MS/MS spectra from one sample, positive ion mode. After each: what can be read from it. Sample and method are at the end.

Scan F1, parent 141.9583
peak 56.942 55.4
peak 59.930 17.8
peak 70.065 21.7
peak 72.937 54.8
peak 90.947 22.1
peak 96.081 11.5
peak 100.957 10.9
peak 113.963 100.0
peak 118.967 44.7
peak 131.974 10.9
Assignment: Reads as inorganic or metal-containing ion. RT = 6.1 min

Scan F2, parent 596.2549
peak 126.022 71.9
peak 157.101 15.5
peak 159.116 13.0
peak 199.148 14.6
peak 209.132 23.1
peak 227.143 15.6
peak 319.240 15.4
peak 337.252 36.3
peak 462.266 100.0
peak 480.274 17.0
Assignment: Tentative composition C26H46NO10S2+. Likely class: Steroids and steroid derivatives. RT = 6.1 min.
Assigned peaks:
  126.022 C2H8NO3S+
  157.101 C12H13+
  159.116 C12H15+
  199.148 C15H19+
  209.132 C16H17+
  227.143 C16H19O+
  319.240 C24H31+
  337.252 C24H33O+

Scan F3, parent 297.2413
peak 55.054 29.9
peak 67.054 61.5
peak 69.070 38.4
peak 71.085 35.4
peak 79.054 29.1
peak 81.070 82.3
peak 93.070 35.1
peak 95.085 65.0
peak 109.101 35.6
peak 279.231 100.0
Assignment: Neutral losses: H2O to 279.231. Low-mass fragments fit 109.101 C8H13+, 95.085 C7H11+, 93.070 C7H9+, 81.070 C6H9+, 79.054 C6H7+, 71.085 C5H11+, 69.070 C5H9+, 67.054 C5H7+, 55.054 C4H7+. RT = 6.1 min

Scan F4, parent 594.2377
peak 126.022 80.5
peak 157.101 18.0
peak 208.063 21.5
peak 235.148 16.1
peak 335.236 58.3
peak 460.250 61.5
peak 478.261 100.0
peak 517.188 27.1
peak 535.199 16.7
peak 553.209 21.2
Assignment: C26H44NO10S2+; most likely C26H43NO10S2 as [M+H]+. No structure assigned. Likely class: Steroids and steroid derivatives. RT = 6.2 min.
Ranked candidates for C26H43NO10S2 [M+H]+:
  CC(CCC(=O)NCCS(=O)(=O)O)C1CCC2C3C(=O)CC4CC(OS(=O)(=O)O)CCC4(C)C3CC(O)C12C (in silico) 0.14
  not listed 0.86
Assigned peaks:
  126.022 C2H8NO3S+
  157.101 C12H13+
  208.063 C7H14NO4S+
  235.148 C18H19+
  335.236 C24H31O+

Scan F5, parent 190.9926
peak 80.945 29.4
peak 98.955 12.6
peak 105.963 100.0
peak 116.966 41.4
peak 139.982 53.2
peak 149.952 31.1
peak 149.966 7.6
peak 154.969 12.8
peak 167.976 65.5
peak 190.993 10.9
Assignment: Reads as inorganic or metal-containing ion. RT = 6.2 min

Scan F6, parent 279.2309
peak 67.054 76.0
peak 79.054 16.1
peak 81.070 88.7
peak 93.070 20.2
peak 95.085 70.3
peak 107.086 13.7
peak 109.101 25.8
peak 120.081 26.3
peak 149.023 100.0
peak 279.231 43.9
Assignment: Low-mass fragments fit 109.101 C8H13+, 107.086 C8H11+, 95.085 C7H11+, 93.070 C7H9+, 81.070 C6H9+, 79.054 C6H7+, 67.054 C5H7+. RT = 6.2 min

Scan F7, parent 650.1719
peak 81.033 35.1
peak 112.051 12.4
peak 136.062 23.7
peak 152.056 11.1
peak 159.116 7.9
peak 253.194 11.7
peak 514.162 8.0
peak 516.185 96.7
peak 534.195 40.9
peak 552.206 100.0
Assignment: Low-mass fragments fit 159.116 C12H15+, 136.062 C5H6N5+, 112.051 C4H6N3O+, 81.033 C5H5O+. Commonly read as 136.062 (protonated adenine), though other structures fit. RT = 6.2 min

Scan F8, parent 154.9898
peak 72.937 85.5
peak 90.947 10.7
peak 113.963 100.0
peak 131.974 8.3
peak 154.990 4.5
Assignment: Reads as inorganic or metal-containing ion. RT = 6.2 min

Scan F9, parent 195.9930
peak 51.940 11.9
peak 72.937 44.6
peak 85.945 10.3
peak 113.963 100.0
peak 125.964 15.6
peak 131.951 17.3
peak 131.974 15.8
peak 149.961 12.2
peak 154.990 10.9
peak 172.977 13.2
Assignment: Reads as inorganic or metal-containing ion. RT = 6.2 min

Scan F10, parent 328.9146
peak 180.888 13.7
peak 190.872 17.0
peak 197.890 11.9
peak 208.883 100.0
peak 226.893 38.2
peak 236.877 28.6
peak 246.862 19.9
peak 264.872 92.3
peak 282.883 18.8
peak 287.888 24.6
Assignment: Reads as inorganic or metal-containing ion. RT = 6.2 min

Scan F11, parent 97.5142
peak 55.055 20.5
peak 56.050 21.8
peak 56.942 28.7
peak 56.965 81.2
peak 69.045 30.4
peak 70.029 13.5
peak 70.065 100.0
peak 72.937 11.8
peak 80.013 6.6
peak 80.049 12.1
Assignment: Unknown. RT = 6.2 min

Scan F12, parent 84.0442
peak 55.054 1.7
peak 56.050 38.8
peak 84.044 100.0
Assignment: C4H6NO+; most likely C4H5NO as [M+H]+. No structure assigned. RT = 6.2 min.
Assigned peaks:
  56.050 C3H6N+ loss of CO
  84.044 C4H6NO+ (precursor)

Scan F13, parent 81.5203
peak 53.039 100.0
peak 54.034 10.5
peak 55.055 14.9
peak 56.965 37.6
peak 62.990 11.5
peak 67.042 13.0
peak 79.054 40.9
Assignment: Unassigned. RT = 6.3 min

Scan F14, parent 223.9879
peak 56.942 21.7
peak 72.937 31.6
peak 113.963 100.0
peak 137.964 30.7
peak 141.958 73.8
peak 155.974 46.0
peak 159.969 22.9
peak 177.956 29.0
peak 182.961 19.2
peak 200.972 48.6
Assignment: Reads as inorganic or metal-containing ion. RT = 6.3 min

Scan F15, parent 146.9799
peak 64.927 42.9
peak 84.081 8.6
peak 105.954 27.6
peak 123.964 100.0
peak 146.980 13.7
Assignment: Reads as inorganic or metal-containing ion. A better scan would help confirm this. RT = 6.3 min

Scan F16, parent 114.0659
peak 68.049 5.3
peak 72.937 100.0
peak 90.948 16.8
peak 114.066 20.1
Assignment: Tentative composition C4H8N3O+. Much of the strong signal is not assigned to this ion. RT = 6.3 min

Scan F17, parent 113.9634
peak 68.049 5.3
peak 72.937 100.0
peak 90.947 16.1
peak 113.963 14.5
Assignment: Reads as iron adduct ion (FeC2H4NO+). RT = 6.3 min

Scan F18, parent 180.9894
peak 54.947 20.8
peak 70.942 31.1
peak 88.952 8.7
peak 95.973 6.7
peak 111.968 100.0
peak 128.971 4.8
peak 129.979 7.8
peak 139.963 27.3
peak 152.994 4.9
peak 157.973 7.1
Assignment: Reads as inorganic or metal-containing ion. RT = 6.3 min

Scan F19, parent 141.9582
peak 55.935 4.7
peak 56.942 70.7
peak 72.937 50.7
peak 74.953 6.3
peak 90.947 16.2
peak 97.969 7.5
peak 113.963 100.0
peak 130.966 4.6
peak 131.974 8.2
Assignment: Reads as inorganic or metal-containing ion. RT = 6.3 min

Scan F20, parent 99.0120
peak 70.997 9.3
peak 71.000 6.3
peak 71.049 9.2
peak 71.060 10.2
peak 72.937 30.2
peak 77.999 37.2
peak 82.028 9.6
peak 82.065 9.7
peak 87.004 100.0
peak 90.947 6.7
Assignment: Not annotated. RT = 6.3 min

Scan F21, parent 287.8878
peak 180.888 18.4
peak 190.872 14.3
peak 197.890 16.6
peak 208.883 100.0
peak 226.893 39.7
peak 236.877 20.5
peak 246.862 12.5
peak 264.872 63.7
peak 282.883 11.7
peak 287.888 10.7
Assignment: Reads as inorganic or metal-containing ion. RT = 6.3 min

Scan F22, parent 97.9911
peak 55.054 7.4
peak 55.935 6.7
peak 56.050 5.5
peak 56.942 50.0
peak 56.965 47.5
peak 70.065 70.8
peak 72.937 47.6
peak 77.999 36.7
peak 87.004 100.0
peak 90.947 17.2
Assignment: Reads as inorganic or metal-containing ion. RT = 6.3 min

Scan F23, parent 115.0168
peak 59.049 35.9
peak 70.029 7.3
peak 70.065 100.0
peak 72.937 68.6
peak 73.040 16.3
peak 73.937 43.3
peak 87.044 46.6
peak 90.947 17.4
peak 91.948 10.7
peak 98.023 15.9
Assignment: Not annotated. RT = 6.3 min

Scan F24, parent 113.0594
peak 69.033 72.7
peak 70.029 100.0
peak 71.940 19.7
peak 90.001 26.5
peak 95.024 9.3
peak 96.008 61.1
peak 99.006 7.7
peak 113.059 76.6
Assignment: Composition C6H9O2+; not identified further. RT = 6.3 min

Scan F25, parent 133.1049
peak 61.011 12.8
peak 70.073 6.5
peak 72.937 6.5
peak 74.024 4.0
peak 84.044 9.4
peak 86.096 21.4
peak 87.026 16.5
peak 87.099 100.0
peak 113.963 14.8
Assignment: Neutral losses: CH2O2 to 87.099. RT = 6.3 min

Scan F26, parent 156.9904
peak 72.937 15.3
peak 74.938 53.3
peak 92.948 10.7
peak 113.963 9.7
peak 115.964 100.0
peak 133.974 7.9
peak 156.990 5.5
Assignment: Reads as inorganic or metal-containing ion. RT = 6.3 min

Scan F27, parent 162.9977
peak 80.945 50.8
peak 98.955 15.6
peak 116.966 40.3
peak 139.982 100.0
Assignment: Reads as inorganic or metal-containing ion. RT = 6.4 min

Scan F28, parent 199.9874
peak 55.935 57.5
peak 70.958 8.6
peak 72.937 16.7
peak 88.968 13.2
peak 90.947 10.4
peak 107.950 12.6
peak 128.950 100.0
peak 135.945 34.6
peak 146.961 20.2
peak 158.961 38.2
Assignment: Reads as inorganic or metal-containing ion. RT = 6.4 min

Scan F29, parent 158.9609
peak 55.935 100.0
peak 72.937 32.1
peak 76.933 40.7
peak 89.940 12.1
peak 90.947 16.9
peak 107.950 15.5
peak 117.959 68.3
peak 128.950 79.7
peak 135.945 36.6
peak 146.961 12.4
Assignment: Reads as inorganic or metal-containing ion. RT = 6.4 min

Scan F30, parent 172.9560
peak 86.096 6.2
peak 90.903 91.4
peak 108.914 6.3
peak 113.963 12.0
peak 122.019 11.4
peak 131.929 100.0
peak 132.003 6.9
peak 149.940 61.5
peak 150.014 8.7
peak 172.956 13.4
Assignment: Reads as inorganic or metal-containing ion. RT = 6.4 min

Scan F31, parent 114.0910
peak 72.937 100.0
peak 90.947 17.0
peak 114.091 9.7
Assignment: Tentative composition C6H12NO+. Much of the strong signal is not assigned to this ion. RT = 6.4 min

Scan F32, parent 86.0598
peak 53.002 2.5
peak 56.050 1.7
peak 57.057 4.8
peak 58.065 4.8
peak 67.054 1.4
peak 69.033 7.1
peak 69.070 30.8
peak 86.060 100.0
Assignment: C4H8NO+; most likely C4H7NO as [M+H]+. No structure assigned. RT = 6.4 min

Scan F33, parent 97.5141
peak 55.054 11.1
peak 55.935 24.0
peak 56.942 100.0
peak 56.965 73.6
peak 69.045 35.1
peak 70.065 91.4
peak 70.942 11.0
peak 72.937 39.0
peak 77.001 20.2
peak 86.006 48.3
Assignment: Unassigned. RT = 6.4 min

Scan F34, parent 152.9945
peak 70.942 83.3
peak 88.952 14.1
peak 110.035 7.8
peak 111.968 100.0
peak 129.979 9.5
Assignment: Reads as inorganic or metal-containing ion. A better scan would help confirm this. RT = 6.4 min

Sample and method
Sample origin: Mus musculus
Acquired on: Q Exactive
Sample metadata: method: C8 reverse phase, positive mode, Q Exactive ddMS2; material: small intestine contents; treatment: uninfected control; time: 89 days post infection
Dataset: Mice GIMap Small-Intestine Positive
Repository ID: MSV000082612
